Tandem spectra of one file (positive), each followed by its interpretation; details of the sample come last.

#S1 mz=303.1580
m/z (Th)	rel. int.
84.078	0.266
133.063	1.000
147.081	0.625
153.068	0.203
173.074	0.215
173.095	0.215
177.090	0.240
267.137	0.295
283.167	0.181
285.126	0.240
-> Ion C18H23O4+, likely [M+H]+ of C18H22O4; structure open. Observed at 2.8 min.

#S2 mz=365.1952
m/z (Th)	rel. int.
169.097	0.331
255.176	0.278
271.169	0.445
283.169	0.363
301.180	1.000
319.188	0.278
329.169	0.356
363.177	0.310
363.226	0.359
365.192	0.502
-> Ion C20H29O6+, likely [M+H]+ of C20H28O6; structure open. Observed at 2.8 min.

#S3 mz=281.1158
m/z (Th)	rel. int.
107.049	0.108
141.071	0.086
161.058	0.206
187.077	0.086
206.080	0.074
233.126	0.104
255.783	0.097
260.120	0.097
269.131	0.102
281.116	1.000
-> The ion is C18H17O3+. This scan alone may not settle the call. Observed at 2.9 min.

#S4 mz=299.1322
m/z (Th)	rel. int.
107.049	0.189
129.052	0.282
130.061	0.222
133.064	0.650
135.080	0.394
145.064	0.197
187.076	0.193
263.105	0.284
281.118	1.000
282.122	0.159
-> By mass alone: 135.080 C9H11O+. Observed at 2.9 min.

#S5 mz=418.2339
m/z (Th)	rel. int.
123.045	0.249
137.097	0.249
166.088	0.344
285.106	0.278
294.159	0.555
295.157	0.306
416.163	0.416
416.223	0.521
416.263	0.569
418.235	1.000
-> Ion formula probably C23H28N7O+. This scan alone may not settle the call. Observed at 2.9 min.

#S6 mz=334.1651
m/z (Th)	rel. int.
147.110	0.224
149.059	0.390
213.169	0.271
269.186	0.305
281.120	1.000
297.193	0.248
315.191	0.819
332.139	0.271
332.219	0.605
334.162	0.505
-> Ion formula probably C18H24NO5+. Another ion of the same compound would help confirm this. Some main peaks are unassigned, so the spectrum may be mixed. Observed at 2.9 min.

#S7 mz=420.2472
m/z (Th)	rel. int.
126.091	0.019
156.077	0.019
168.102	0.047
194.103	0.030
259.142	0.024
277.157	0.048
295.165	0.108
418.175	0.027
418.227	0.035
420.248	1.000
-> By mass alone: 168.102 C9H14NO2+. Observed at 2.9 min.

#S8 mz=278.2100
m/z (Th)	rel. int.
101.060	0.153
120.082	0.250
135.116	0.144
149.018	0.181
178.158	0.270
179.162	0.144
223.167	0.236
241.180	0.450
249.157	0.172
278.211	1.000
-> Ion formula probably C17H28NO2+. Observed at 2.9 min.

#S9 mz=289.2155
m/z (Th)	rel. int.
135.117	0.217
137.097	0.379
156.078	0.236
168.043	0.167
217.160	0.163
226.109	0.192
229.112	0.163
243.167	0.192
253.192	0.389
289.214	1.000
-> The ion is C19H29O2+. Some main peaks are unassigned, so the spectrum may be mixed. Observed at 2.9 min.

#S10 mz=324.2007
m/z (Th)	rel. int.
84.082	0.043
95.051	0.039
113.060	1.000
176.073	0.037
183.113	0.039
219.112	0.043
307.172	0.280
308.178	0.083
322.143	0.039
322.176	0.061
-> Candidate ion formulas, none certain: C18H30NO2S+ (43% of fragment height); C14H30NO7+ (30% of fragment height). Losses from the precursor: NH3 to 307.172. Observed at 3.0 min.

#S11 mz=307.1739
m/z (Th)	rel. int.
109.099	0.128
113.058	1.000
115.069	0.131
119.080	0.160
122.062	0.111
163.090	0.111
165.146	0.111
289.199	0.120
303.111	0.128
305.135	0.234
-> By mass alone: 119.080 C4H11N2O2+. Observed at 3.0 min.

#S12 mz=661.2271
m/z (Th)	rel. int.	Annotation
225.089	0.171	C15H13O2+
253.087	0.336
254.086	0.168
267.099	0.104	C17H15O3+
271.095	0.127	C16H15O4+
295.096	0.918	C18H15O4+
296.103	0.186	C18H16O4+•
313.107	1.000	C18H17O5+
314.107	0.147	C25H14+•
331.117	0.281	C18H19O6+
-> Ion formula probably C36H37O12+. Another ion of the same compound would help confirm this. Observed at 3.0 min.

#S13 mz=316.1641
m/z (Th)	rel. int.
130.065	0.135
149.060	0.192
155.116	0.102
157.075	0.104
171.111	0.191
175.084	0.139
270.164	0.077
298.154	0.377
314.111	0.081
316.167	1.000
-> Candidate ion formulas, none certain: C17H22N3O3+ (56% of fragment height). The first would be C17H21N3O3 as [M+H]+. Assuming C17H22N3O3+: assigned ions: 298.154 C17H20N3O2+, 171.111 C8H15N2O2+, 157.075 C10H9N2+, 155.116 C8H15N2O+, 149.060 C9H9O2+, 130.065 C9H8N+. Losses from the precursor: H2O to 298.154. Observed at 3.0 min.

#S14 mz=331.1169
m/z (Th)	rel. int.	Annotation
211.073	0.336	C14H11O2+
225.089	0.477	C15H13O2+
249.096	0.301
253.085	0.657	C16H13O3+
267.104	0.310
271.095	0.275	C16H15O4+
277.090	0.235
295.094	1.000	C18H15O4+
296.099	0.310
313.107	0.916	C18H17O5+
-> Ion C18H19O6+, likely [M+H]+ of C18H18O6; structure open. Observed at 3.0 min.
Chance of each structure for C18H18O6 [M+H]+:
  Deoxyfrenolicin, CCCC1OC(CC(=O)O)CC2=C1C(=O)c1c(O)cccc1C2=O 0.19
  other 0.81

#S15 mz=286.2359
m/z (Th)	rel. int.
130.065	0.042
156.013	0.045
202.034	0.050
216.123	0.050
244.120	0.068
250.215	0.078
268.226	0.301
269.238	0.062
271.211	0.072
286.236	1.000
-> Ion formula probably C16H32NO3+. Observed at 3.1 min.

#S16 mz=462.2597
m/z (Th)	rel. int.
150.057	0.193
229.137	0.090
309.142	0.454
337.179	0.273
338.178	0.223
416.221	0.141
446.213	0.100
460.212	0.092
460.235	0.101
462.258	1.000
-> Unknown. Observed at 3.1 min.

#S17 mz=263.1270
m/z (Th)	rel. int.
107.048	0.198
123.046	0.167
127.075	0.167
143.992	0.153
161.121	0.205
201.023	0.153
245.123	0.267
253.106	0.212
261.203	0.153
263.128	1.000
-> Ion formula probably C15H19O4+. Some main peaks are unassigned, so the spectrum may be mixed. Observed at 3.1 min.

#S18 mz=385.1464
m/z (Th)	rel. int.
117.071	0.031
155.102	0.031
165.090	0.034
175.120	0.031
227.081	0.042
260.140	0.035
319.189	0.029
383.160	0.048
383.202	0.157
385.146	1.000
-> No annotation. Observed at 3.1 min.

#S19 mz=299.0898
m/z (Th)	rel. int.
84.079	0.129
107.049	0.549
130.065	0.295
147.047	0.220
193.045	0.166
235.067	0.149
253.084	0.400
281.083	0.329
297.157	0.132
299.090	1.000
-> Losses from the precursor: CH2O2 to 253.084. By mass alone: 130.065 C9H8N+, 84.079 C5H10N+. Commonly read as 130.065 (indole methylene), 84.079 (lysine or pipecolate immonium), though other structures fit. Observed at 3.1 min.

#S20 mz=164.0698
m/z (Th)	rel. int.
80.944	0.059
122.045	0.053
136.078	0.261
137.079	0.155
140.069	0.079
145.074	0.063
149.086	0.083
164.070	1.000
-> Ion formula probably C9H10NO2+. Another ion of the same compound would help confirm this. Observed at 3.1 min.

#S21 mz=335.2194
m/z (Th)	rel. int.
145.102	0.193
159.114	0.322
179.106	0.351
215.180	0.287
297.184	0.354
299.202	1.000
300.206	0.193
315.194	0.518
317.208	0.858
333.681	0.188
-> Ion C20H31O4+, likely [M+H]+ of C20H30O4; structure open. Observed at 3.2 min.

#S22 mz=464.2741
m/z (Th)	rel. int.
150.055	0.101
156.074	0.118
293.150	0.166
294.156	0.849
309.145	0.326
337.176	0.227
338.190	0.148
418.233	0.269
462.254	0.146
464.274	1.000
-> Losses from the precursor: C2H6O to 418.233. Observed at 3.2 min.

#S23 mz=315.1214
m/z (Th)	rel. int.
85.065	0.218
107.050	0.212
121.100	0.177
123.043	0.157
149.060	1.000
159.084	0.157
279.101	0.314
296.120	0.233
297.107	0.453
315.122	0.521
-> Ion C18H19O5+, likely [M+H]+ of C18H18O5; structure open. Observed at 3.2 min.

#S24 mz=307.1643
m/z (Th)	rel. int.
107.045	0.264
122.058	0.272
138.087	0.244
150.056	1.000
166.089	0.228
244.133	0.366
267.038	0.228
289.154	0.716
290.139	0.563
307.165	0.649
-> Ion C16H23N2O4+, likely [M+H]+ of C16H22N2O4; structure open. Observed at 3.2 min.

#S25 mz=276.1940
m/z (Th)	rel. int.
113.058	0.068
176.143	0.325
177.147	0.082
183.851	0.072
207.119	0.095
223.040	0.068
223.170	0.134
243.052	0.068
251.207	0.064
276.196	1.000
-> Candidate ion formulas, none certain: C17H26NO2+ (26% of fragment height). Observed at 3.2 min.

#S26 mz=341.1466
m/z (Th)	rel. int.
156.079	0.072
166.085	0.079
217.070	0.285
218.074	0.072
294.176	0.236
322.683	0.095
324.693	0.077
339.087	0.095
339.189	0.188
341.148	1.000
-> Ion formula probably C17H22N2NaO4+. Another ion of the same compound would help confirm this. Observed at 3.2 min.

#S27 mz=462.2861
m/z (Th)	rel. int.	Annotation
104.052	0.118	C4H10NS+
133.030	0.115
150.058	1.000	C5H12NO2S+
189.111	0.066	C9H17O4+
277.217	0.069	C15H33O2S+
420.295	0.058
460.164	0.058
460.189	0.085
460.277	0.079
462.290	0.175	precursor
-> Ion formula probably C23H44NO6S+. This scan alone may not settle the call. Observed at 3.2 min.

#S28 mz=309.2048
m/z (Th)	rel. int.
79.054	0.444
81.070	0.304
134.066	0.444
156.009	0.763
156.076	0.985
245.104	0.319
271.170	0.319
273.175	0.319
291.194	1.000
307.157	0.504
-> Losses from the precursor: H2O to 291.194. By mass alone: 81.070 C6H9+, 79.054 C6H7+. Observed at 3.3 min.

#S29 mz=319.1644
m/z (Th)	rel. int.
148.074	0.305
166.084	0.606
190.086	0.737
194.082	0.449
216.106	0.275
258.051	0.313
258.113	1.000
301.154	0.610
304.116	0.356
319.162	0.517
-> Ion formula probably C17H23N2O4+. Observed at 3.3 min.

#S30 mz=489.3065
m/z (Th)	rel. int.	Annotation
86.095	0.554
120.081	0.347	C8H10N+
229.152	0.347	C11H21N2O3+
233.164	0.524	C14H21N2O+
261.154	0.743	C10H21N4O4+
374.244	0.715	C21H32N3O3+
375.250	0.299
487.259	0.425
487.351	1.000
489.305	0.590	precursor
-> Ion formula probably C26H41N4O5+. Observed at 3.3 min.

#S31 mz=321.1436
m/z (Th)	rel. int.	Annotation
121.065	0.314	C8H9O+
166.083	0.187
190.089	0.444
230.116	0.305	C14H16NO2+
258.113	1.000	C15H16NO3+
276.116	0.196
286.105	0.248	C16H16NO4+
304.118	0.867	C16H18NO5+
319.167	0.269
321.140	0.671	precursor
-> Ion formula probably C16H21N2O5+. Observed at 3.3 min.

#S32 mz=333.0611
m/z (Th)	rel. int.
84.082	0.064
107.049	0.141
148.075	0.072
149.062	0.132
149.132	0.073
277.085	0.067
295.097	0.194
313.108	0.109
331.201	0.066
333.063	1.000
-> The ion is C12H14N4NaO4S+. Another ion of the same compound would help confirm this. Observed at 3.3 min.

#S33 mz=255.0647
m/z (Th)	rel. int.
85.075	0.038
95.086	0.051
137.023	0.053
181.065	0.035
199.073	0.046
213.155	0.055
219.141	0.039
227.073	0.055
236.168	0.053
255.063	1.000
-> Ion formula probably C15H11O4+. Observed at 3.3 min.

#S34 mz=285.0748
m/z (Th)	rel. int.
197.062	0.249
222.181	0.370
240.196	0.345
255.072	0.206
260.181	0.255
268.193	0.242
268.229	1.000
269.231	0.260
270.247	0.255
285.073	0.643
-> Ion formula probably C16H13O5+. This scan alone may not settle the call. Some main peaks are unassigned, so the spectrum may be mixed. Observed at 3.3 min.

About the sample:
Organism or sample type: Mus musculus
Acquired on: Bruker impact HD (Q-TOF)
Study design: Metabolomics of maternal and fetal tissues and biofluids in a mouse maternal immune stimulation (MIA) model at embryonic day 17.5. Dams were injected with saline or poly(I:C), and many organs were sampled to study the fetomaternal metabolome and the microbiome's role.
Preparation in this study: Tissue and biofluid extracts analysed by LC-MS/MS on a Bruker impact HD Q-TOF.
Treatment: saline (vehicle control)
Time: embryonic day 17.5
Material: feces
Title: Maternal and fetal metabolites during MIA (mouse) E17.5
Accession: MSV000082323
